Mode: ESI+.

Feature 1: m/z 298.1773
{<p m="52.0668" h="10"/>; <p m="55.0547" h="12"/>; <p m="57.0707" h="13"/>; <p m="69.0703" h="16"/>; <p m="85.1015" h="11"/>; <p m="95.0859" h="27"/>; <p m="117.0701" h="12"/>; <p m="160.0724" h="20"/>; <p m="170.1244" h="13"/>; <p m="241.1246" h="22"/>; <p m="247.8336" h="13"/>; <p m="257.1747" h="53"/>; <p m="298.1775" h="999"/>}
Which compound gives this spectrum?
Low-mass fragments fit 117.0701 C9H9+, 95.0859 C7H11+, 85.1015 C6H13+, 69.0703 C5H9+, 55.0547 C4H7+. No confident formula. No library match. Retention time: 14.2 min.

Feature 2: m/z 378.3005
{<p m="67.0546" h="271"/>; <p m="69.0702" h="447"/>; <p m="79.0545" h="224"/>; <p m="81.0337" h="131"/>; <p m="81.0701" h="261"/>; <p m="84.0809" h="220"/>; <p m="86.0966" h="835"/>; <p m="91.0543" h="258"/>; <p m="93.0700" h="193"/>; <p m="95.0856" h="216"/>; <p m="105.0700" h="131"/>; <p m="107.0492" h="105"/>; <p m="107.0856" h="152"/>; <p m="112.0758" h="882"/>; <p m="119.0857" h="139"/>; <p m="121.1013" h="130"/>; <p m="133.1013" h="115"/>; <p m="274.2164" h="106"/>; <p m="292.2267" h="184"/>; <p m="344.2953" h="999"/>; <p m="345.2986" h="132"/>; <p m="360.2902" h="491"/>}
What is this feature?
Ion formula C23H40NO3+; adduct and structure open. Retention time: 14.2 min.
Peak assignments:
  67.0546 C5H7+
  69.0702 C5H9+
  79.0545 C6H7+
  81.0337 C5H5O+
  81.0701 C6H9+
  84.0809 C5H10N+
  86.0966 C5H12N+
  91.0543 C7H7+
  93.0700 C7H9+
  95.0856 C7H11+
  105.0700 C8H9+
  107.0492 C7H7O+
  107.0856 C8H11+
  112.0758 C6H10NO+
  119.0857 C9H11+
  121.1013 C9H13+
  133.1013 C10H13+
  274.2164 C18H28NO+
  292.2267 C18H30NO2+ (C5H10O lost)
  360.2902 C23H38NO2+ (H2O lost)

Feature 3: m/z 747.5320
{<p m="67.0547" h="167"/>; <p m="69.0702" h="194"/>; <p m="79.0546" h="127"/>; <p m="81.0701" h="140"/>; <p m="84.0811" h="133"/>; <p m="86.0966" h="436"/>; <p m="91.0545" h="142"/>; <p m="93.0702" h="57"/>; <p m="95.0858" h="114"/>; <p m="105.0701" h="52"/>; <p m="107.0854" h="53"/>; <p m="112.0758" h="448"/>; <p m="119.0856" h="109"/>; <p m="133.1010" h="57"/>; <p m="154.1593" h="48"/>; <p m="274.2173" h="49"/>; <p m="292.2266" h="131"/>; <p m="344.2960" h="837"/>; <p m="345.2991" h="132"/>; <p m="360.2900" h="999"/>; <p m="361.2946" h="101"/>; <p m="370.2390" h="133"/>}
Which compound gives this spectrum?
Low-mass fragments fit 133.1010 C10H13+, 119.0856 C9H11+, 112.0758 C6H10NO+, 107.0854 C8H11+, 105.0701 C8H9+, 95.0858 C7H11+, 93.0702 C7H9+, 91.0545 C7H7+, 86.0966 C5H12N+, 84.0811 C5H10N+, 81.0701 C6H9+, 79.0546 C6H7+, 69.0702 C5H9+, 67.0547 C5H7+. Often a marker: 86.0966 (leucine or isoleucine immonium); isomers are possible. Formula candidates: C46H71N2O6+ (100% of fragment height). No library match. Retention time: 14.2 min.

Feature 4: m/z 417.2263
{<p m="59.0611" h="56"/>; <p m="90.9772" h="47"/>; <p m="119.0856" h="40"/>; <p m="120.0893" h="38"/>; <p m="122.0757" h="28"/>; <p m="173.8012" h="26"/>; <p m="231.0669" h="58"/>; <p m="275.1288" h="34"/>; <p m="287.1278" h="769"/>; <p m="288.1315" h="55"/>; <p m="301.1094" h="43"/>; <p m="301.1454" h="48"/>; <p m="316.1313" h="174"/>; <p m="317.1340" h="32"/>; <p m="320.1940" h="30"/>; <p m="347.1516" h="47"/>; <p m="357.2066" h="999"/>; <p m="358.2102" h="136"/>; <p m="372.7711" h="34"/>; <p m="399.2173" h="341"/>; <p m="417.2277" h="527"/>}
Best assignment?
Ion C24H33O6+, likely [M+H]+ of C24H32O6; structure open. Retention time: 14.3 min.
Peak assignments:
  119.0856 C9H11+
  287.1278 C17H19O4+
  316.1313 C18H20O5+•
  357.2066 C22H29O4+ (C2H4O2 lost)
  399.2173 C24H31O5+ (H2O lost)
  417.2277 C24H33O6+ precursor
Chance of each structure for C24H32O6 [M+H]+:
  CCCCCC(CC(=O)O)c1c(O)c2c(c3c1OC(C)(C)C=C3)OC(C)C(C)C2=O, p=0.09
  CCCCCC(CC(=O)O)c1c2c(c(O)c3c1OC(C)C(C)C3=O)C=CC(C)(C)O2, p=0.07
  something else, p=0.84

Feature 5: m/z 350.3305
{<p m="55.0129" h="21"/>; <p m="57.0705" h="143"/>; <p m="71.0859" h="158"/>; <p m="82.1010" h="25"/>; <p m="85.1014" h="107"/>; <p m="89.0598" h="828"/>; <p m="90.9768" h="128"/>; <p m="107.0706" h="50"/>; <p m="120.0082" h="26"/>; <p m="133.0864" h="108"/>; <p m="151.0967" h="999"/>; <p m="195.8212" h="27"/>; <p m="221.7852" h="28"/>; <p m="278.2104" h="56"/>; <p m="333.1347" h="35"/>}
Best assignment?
Low-mass fragments fit 133.0864 C6H13O3+, 89.0598 C4H9O2+, 85.1014 C6H13+, 71.0859 C5H11+, 57.0705 C4H9+. Often a marker: 89.0598 (polyethylene glycol unit); isomers are possible. No confident formula. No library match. Retention time: 14.3 min.

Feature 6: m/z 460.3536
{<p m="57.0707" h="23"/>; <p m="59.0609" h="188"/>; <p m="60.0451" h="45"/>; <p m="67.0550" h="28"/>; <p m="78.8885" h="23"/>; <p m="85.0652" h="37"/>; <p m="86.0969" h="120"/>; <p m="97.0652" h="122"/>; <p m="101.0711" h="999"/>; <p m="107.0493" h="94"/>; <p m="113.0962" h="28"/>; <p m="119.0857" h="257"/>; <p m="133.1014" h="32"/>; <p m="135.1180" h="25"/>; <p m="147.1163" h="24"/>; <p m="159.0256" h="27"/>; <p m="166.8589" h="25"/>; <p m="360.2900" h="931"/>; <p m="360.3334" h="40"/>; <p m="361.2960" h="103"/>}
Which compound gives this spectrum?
Formula candidates: C27H46N3O3+ (85% of fragment height). The first would be C27H45N3O3 as [M+H]+. Under C27H46N3O3+: fragment formulas: 360.2900 C23H38NO2+, 119.0857 C9H11+, 107.0493 C7H7O+, 101.0711 C4H9N2O+, 97.0652 C6H9O+, 86.0969 C5H12N+, 60.0451 C2H6NO+, 59.0609 C2H7N2+. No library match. Retention time: 14.4 min.

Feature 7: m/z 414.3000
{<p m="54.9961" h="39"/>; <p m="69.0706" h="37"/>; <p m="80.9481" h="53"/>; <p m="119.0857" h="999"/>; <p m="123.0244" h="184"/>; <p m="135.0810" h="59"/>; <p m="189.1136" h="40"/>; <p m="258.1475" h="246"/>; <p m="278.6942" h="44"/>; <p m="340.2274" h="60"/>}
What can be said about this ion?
Ion formula probably C26H40NO3+. Retention time: 14.4 min.
Peak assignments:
  119.0857 C9H11+
  135.0810 C9H11O+
  340.2274 C22H30NO2+ (C4H10O lost)

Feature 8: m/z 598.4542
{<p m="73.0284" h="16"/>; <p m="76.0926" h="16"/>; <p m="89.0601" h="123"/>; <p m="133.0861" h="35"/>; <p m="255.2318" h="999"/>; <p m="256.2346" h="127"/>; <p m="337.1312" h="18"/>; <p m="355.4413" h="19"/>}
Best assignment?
[M+NH4]+ of C30H60O10; probably CCCCCCCCCCCCCC(=O)OCCOCCOCCOCCOCCOCCOCCOCCO or a near isomer. Likely class: Fatty Acyls. Retention time: 14.5 min.
Peak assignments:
  89.0601 C4H9O2+
  255.2318 C16H31O2+
Chance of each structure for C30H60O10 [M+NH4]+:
  CCCCCCCCCCCCCC(=O)OCCOCCOCCOCCOCCOCCOCCOCCO, p=0.74
  something else, p=0.26

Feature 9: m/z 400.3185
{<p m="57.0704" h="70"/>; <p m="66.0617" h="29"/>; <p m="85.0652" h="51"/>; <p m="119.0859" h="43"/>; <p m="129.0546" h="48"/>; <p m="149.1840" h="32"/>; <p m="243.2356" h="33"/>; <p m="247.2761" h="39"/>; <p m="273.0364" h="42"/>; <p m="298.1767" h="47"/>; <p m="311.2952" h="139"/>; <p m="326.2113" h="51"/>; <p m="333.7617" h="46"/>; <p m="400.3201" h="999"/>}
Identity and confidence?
Ion formula probably C24H43NNaO2+. This ion alone may not settle the call. Retention time: 14.5 min.
Peak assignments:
  57.0704 C4H9+
  85.0652 C5H9O+
  119.0859 C9H11+
  129.0546 C7H8NNa+•
  311.2952 C20H39O2+ (C4H4NNa lost)
  400.3201 C24H43NNaO2+ precursor

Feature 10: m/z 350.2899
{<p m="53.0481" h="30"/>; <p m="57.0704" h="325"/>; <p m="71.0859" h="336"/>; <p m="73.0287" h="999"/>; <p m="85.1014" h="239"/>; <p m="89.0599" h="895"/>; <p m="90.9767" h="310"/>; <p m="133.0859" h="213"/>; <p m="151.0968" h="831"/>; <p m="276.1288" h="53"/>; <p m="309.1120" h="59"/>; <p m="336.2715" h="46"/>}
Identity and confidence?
Ion C18H40NO5+, likely [M+NH4]+ of C18H36O5; structure open. Retention time: 14.7 min.
Peak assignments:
  57.0704 C4H9+
  71.0859 C5H11+
  73.0287 C3H5O2+
  85.1014 C6H13+
  151.0968 C6H15O4+
Chance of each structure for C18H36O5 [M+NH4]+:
  CCCCCCCCCCCOCCOCCOCCOC=O (in silico), p=0.19
  something else, p=0.81

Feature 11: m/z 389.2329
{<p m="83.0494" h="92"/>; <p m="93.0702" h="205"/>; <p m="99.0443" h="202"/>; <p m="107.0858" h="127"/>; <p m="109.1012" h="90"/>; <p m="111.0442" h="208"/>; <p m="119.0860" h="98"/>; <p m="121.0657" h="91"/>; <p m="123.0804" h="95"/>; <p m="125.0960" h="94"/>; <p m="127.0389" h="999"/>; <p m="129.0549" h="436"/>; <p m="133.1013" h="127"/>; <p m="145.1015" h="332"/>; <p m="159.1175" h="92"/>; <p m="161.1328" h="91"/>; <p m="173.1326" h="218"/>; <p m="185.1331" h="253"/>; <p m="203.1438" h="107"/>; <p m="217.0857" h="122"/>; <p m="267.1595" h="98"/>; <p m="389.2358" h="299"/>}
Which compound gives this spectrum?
Ion formula probably C23H33O5+. Retention time: 14.7 min.
Peak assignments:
  83.0494 C5H7O+
  93.0702 C7H9+
  99.0443 C5H7O2+
  107.0858 C8H11+
  109.1012 C8H13+
  111.0442 C6H7O2+
  119.0860 C9H11+
  121.0657 C8H9O+
  123.0804 C8H11O+
  125.0960 C8H13O+
  127.0389 C6H7O3+
  129.0549 C6H9O3+
  133.1013 C10H13+
  145.1015 C11H13+
  159.1175 C12H15+
  161.1328 C12H17+
  173.1326 C13H17+
  185.1331 C14H17+
  203.1438 C14H19O+
  217.0857 C13H13O3+
  267.1595 C15H23O4+
  389.2358 C23H33O5+ precursor

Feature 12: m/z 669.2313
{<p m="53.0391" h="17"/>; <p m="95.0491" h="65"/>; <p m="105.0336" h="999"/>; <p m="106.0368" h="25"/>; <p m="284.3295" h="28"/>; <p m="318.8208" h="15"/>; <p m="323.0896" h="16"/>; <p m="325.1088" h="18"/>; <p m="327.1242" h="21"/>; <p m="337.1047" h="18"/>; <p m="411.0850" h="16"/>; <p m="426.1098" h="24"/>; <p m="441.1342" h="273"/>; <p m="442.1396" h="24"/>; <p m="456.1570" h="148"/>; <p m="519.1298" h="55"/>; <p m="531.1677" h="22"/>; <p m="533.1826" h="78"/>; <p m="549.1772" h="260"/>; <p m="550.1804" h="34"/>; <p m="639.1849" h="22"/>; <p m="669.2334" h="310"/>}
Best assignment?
Low-mass fragments fit 95.0491 C6H7O+. Formula candidates: C36H38NaO11+ (94% of fragment height). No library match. Retention time: 14.8 min.

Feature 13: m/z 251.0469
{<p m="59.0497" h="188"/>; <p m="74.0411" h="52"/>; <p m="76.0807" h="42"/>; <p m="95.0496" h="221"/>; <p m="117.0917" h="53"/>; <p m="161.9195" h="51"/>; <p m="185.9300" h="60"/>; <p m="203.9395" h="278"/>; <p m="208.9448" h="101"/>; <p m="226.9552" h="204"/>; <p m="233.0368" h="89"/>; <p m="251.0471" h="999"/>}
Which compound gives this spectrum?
Likely inorganic or metal-containing ion. Retention time: 15.0 min.

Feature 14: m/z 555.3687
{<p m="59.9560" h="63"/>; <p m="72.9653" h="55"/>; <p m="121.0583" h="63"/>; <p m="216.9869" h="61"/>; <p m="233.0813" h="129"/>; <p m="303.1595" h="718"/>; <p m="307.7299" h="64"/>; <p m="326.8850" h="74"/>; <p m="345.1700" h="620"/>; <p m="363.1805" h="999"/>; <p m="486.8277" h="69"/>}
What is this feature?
Ion C34H51O6+, likely [M+H]+ of C34H50O6; structure open. Retention time: 15.0 min.
Peak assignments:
  233.0813 C13H13O4+
  303.1595 C18H23O4+
  345.1700 C20H25O5+
  363.1805 C20H27O6+
Chance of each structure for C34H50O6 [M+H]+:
  C=C(C)C(CC=C(C)C)CC1(CC=C(C)C)C(=O)C(C(CCC)CC(=O)OC)=C(OC)C2=C1OC(C)C(C)C2=O, p=0.06
  C=C(C)C1CC(CC2(CC=C(C)C)C(=O)C3=C(OC(C)C(C)C3=O)C(C(CCCCC)CC(=O)O)=C2O)C1(C)C, p=0.05
  C=C(C)CCC(CC1(CC=C(C)C)C(=O)C(C(CCC)CC(=O)OC)=C2OC(C)C(C)C(=O)C2=C1OC)C(=C)C, p=0.04
  C=C(C)C1CC(CC2(CC=C(C)C)C(=O)C(C(CCC)CC(=O)OC)=C3OC(C)C(C)C(=O)C3=C2OC)C1(C)C, p=0.03
  something else, p=0.82

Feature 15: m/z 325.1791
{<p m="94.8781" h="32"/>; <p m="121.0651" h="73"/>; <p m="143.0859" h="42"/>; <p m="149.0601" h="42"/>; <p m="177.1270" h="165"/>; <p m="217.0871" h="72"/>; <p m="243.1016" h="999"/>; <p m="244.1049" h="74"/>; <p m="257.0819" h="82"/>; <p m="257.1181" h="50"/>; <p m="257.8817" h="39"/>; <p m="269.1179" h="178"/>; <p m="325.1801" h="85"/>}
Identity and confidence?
Ion formula probably C21H25O3+. Retention time: 15.1 min.
Peak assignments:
  121.0651 C8H9O+
  143.0859 C11H11+
  149.0601 C9H9O2+
  177.1270 C12H17O+
  217.0871 C13H13O3+
  243.1016 C15H15O3+ (C6H10 lost)
  257.1181 C16H17O3+ (C5H8 lost)
  269.1179 C17H17O3+ (C4H8 lost)
  325.1801 C21H25O3+ precursor

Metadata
Acquired on: Q-Exactive plus
Preparation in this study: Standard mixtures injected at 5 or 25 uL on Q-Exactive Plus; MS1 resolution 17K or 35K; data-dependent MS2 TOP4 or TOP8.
Run type: standard
Material: NIH standard mixture
Dose: concentration level 1
Method: MS1 resolution 17K, TOP4
Project: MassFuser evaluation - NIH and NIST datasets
